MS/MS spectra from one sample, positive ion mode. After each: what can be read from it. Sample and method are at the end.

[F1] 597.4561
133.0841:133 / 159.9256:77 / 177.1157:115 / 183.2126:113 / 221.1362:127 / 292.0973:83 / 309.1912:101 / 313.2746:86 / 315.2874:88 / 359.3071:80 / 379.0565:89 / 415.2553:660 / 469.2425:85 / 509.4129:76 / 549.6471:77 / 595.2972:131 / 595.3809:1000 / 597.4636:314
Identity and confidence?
Tentative composition C31H65O10+. Observed at 386 s.

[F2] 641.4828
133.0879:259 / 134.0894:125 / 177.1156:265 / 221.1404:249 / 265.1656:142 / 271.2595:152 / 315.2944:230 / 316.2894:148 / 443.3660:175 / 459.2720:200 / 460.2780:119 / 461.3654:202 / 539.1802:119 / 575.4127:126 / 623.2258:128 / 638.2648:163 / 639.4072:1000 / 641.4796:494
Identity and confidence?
Tentative composition C33H69O11+. A better scan would help confirm this. Some main peaks are unassigned, so the spectrum may be mixed. Observed at 386 s.

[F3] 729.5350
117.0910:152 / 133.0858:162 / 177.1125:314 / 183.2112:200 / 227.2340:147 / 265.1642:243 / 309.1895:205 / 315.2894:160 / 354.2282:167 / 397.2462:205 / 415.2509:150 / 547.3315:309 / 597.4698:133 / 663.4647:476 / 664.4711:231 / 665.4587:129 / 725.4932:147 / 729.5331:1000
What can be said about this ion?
Tentative composition C37H77O13+. Observed at 388 s.
Structure candidates for C37H76O13 [M+H]+, most likely first: 14% CCCCCCCCCCCCCOCCOCCOCCOCCOCCOCCOCCOCCOCCOCCOCCOCCO | 4% CCCCCCCC(CCCCC)OCCOCCOCCOCCOCCOCCOCCOCCOCCOCCOCCOCCO | 3% CC(C)CCCCCCCCCCOCCOCCOCCOCCOCCOCCOCCOCCOCCOCCOCCOCCO | 3% CCCCCCC(CCCCC)COCCOCCOCCOCCOCCOCCOCCOCCOCCOCCOCCOCCO | 76% other
Fragment ions: 117.0910: C6H13O2+ | 133.0858: C6H13O3+ | 177.1125: C8H17O4+ | 183.2112: C13H27+ | 265.1642: C12H25O6+ | 309.1895: C14H29O7+ | 315.2894: C19H39O3+ | 397.2462: C18H37O9+ | 415.2509: C18H39O10+ | 547.3315: C24H51O13+ | 597.4698: C35H65O7+ | 663.4647: C35H67O11+ (C2H10O2 lost) | 729.5331: precursor

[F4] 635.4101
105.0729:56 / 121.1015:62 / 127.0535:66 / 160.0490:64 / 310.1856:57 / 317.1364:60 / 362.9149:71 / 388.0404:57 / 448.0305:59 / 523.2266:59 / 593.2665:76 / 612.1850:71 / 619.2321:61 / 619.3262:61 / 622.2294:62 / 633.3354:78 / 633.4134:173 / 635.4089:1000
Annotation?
Tentative composition C31H64KO10+. Another ion of the same compound would help confirm this. Observed at 389 s.

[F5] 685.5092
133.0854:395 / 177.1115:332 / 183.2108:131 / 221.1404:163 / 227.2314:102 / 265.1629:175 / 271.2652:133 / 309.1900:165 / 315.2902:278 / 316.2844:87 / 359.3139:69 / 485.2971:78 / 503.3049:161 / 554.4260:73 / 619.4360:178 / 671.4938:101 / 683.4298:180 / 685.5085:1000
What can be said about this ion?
Tentative composition C35H73O12+. Observed at 391 s.
Structure candidates for C35H72O12 [M+H]+, most likely first: 19% CCCCCCCCCCCCCOCCOCCOCCOCCOCCOCCOCCOCCOCCOCCOCCO | 10% CC(C)CCCCCCCCCCOCCOCCOCCOCCOCCOCCOCCOCCOCCOCCOCCO | 71% other
Fragment ions: 133.0854: C6H13O3+ | 177.1115: C8H17O4+ | 183.2108: C13H27+ | 221.1404: C10H21O5+ | 265.1629: C12H25O6+ | 271.2652: C17H35O2+ | 309.1900: C14H29O7+ | 315.2902: C19H39O3+ | 359.3139: C21H43O4+ | 485.2971: C22H45O11+ | 503.3049: C22H47O12+ | 619.4360: C33H63O10+ (C2H10O2 lost) | 671.4938: C34H71O12+ (CH2 lost) | 685.5085: precursor

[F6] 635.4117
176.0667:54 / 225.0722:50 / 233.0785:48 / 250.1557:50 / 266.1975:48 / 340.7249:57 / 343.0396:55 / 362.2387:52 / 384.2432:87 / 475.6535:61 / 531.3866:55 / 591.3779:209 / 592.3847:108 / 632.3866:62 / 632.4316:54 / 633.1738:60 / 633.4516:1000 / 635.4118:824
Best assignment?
Tentative composition C31H64KO10+. Another ion of the same compound would help confirm this. Some main peaks are unassigned, so the spectrum may be mixed. Observed at 415 s.

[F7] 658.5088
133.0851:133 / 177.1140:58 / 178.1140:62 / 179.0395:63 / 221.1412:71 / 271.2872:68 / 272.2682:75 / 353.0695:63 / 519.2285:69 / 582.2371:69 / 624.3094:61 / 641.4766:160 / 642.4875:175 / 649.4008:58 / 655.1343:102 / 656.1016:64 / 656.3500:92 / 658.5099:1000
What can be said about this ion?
Tentative composition C33H72NO11+. This spectrum alone may not be enough to confirm it. Observed at 424 s.

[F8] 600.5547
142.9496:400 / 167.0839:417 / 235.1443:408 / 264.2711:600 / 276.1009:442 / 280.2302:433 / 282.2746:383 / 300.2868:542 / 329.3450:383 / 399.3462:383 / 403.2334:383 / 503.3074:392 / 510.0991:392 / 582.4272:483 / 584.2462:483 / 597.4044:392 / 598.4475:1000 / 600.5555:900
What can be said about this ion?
Tentative composition C36H74NO5+. Some main peaks are unassigned, so the spectrum may be mixed. Observed at 467 s.

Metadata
Organism or sample type: Cyanobacteria
Acquired on: maXis
Preparation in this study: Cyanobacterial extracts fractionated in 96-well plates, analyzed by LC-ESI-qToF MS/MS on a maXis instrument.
Method: LC-ESI-qToF MS/MS, maXis
Project: Cyanobacteria
MassIVE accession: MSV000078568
